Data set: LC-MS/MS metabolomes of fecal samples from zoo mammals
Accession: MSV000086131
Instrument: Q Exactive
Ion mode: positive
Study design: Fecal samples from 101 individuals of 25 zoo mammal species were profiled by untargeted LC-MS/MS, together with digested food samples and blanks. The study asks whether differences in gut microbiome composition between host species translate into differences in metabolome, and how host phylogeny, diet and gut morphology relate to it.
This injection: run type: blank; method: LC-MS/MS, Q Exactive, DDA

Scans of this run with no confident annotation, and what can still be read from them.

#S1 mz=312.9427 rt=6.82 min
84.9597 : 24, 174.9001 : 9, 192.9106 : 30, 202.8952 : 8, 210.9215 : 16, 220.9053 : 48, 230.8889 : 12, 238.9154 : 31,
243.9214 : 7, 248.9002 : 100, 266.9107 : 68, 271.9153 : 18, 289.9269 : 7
Reads as inorganic or metal-containing ion.

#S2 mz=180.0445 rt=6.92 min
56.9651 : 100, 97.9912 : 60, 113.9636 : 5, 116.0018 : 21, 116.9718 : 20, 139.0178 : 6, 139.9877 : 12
Probably not a sample metabolite as such: calcium adduct ion, CaC6H10N3O+.

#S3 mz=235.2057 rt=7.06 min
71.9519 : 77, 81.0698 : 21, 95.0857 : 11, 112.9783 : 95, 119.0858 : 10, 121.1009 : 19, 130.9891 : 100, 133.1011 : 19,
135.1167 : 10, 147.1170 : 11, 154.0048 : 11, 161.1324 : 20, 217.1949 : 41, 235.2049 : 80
Tentative composition C16H27O+.
